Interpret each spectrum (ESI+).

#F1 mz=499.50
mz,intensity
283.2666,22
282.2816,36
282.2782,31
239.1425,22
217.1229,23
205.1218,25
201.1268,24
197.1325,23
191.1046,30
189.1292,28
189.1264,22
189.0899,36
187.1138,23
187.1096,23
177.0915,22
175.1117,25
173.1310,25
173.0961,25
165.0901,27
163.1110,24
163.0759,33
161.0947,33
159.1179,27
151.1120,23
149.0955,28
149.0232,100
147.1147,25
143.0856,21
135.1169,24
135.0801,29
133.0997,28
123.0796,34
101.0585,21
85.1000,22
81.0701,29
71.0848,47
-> By mass alone: 151.1120 C10H15O+, 143.0856 C11H11+, 135.1169 C10H15+, 81.0701 C6H9+. No formula scored well. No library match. Elutes at 785 s.

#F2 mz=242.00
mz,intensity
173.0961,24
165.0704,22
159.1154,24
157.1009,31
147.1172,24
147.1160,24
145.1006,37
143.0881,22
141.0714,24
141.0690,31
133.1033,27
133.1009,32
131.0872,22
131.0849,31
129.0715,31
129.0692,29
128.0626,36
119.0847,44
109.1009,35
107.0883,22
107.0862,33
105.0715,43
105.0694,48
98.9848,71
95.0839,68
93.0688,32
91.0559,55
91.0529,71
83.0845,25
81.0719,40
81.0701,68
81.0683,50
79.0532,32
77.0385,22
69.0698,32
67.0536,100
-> No formula scored well. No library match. Elutes at 785 s.

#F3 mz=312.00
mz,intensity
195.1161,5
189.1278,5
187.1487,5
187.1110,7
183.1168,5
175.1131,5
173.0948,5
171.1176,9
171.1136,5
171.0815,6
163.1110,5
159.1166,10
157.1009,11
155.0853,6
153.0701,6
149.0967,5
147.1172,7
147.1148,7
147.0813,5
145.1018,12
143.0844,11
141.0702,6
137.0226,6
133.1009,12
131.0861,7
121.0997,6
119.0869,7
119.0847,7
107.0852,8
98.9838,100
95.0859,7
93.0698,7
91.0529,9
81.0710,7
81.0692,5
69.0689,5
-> By mass alone: 107.0852 C8H11+, 95.0859 C7H11+, 93.0698 C7H9+. No formula scored well. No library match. Elutes at 785 s.

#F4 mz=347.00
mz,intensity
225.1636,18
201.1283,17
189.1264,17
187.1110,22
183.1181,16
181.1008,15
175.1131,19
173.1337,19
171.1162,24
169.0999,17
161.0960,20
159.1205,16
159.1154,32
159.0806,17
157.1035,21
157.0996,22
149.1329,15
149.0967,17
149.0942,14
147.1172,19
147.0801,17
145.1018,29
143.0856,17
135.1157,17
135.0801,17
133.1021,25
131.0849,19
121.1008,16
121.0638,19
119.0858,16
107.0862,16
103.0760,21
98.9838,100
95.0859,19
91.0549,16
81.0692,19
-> By mass alone: 143.0856 C11H11+, 121.1008 C9H13+, 119.0858 C9H11+, 95.0859 C7H11+. No formula scored well. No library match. Elutes at 786 s.

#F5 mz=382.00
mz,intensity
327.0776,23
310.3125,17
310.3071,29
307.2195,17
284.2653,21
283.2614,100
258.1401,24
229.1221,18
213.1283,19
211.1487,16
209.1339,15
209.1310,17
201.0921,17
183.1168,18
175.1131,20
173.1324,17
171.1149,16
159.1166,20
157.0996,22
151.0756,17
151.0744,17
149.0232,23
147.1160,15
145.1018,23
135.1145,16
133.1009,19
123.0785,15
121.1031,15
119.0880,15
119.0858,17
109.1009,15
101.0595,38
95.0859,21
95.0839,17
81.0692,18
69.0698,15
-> By mass alone: 173.1324 C13H17+, 151.0756 C9H11O2+, 119.0858 C9H11+, 109.1009 C8H13+, 101.0595 C5H9O2+, 95.0859 C7H11+, 69.0698 C5H9+. No formula scored well. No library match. Elutes at 786 s.

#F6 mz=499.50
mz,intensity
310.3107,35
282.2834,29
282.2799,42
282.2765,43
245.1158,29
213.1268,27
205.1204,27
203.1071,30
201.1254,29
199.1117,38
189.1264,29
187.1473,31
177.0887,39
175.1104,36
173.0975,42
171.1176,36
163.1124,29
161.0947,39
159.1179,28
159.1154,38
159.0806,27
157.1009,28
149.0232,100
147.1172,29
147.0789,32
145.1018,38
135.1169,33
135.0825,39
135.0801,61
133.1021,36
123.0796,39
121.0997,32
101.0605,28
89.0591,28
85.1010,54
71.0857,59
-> By mass alone: 163.1124 C11H15O+, 147.1172 C11H15+, 135.1169 C10H15+, 85.1010 C6H13+, 71.0857 C5H11+. No formula scored well. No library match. Elutes at 786 s.

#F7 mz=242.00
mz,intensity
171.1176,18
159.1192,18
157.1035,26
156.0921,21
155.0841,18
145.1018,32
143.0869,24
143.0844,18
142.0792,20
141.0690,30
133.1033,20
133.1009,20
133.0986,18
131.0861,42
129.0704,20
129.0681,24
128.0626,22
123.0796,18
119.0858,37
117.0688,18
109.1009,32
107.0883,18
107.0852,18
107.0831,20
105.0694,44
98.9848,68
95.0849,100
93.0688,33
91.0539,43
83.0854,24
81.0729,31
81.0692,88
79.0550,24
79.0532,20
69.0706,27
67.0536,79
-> No formula scored well. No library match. Elutes at 786 s.

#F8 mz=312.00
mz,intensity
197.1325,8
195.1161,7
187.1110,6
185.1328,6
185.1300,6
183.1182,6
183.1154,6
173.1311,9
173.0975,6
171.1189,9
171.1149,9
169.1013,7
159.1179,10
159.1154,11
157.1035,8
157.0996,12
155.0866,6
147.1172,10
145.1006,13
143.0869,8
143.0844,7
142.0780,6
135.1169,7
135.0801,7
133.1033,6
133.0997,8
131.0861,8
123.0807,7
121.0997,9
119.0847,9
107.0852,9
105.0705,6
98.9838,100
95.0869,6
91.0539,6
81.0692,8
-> By mass alone: 107.0852 C8H11+, 91.0539 C7H7+. No formula scored well. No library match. Elutes at 786 s.

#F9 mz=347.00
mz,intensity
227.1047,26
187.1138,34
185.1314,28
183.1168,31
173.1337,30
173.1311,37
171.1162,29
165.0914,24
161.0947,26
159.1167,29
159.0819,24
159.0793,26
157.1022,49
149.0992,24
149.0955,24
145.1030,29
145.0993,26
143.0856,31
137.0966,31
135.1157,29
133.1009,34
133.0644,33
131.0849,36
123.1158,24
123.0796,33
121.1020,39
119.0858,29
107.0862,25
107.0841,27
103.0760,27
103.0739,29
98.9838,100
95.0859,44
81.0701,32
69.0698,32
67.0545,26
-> By mass alone: 143.0856 C11H11+, 137.0966 C9H13O+, 133.0644 C9H9O+, 119.0858 C9H11+, 95.0859 C7H11+, 81.0701 C6H9+, 69.0698 C5H9+, 67.0545 C5H7+. No formula scored well. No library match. Elutes at 786 s.

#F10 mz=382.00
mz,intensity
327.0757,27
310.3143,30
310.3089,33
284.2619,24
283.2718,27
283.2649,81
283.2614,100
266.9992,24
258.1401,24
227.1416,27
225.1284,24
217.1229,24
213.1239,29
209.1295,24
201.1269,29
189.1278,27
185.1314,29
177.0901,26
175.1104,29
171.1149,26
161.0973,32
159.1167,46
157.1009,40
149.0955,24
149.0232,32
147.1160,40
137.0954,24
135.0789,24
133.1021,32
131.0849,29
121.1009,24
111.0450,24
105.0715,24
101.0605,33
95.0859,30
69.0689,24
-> By mass alone: 121.1009 C9H13+, 95.0859 C7H11+. No formula scored well. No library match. Elutes at 786 s.

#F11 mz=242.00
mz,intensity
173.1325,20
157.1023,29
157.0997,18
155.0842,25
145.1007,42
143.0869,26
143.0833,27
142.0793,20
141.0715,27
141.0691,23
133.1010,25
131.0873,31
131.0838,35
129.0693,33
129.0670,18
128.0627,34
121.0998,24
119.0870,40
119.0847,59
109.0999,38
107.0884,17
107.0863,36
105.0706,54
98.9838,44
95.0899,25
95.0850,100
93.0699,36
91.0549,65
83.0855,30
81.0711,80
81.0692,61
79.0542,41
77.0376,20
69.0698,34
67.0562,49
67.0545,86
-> No formula scored well. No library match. Elutes at 786 s.

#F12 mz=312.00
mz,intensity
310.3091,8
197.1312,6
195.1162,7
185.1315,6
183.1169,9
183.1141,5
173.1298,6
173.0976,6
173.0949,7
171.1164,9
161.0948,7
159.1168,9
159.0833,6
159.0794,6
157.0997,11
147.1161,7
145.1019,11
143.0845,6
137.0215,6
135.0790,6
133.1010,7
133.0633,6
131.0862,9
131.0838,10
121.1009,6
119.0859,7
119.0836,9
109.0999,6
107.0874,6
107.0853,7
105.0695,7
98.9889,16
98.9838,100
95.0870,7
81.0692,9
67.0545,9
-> By mass alone: 107.0853 C8H11+, 105.0695 C8H9+, 67.0545 C5H7+. No formula scored well. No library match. Elutes at 786 s.

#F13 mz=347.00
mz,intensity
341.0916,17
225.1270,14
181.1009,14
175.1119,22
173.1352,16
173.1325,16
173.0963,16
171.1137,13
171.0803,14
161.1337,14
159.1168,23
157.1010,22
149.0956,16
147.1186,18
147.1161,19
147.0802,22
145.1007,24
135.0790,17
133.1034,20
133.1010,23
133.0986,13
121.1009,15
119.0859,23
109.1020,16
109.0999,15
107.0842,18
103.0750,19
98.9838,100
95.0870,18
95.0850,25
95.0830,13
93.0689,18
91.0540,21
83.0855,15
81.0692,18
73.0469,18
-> By mass alone: 121.1009 C9H13+, 119.0859 C9H11+, 103.0750 C5H11O2+, 91.0540 C7H7+, 83.0855 C6H11+. Commonly read as 91.0540 (benzyl or tropylium), though other structures fit. No formula scored well. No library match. Elutes at 786 s.

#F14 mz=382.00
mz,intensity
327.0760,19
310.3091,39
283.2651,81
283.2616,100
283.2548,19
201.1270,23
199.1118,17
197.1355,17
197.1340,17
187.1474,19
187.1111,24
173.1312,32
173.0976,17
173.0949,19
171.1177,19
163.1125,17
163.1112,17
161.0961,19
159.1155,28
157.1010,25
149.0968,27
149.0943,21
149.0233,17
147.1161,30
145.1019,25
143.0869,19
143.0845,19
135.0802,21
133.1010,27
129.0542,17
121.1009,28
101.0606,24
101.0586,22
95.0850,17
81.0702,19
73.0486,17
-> By mass alone: 121.1009 C9H13+, 81.0702 C6H9+. No formula scored well. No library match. Elutes at 786 s.

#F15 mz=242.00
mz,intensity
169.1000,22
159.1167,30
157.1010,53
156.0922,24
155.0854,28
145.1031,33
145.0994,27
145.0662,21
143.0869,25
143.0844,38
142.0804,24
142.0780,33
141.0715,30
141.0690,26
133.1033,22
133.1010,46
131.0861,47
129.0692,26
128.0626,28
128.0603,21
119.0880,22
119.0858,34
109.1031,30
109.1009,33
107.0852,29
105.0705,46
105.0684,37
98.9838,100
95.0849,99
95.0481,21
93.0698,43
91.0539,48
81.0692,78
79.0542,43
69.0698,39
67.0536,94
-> No formula scored well. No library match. Elutes at 787 s.

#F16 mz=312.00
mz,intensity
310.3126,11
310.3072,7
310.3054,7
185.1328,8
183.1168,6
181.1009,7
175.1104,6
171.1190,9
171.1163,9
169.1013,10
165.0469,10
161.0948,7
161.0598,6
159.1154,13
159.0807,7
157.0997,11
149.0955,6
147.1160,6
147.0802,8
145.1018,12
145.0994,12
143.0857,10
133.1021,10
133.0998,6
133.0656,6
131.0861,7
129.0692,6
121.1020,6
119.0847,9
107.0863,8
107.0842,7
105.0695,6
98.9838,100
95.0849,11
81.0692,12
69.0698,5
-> By mass alone: 69.0698 C5H9+. No formula scored well. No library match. Elutes at 787 s.

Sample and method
Study organism: Water
Material: drinking water passive sampler extract
Method: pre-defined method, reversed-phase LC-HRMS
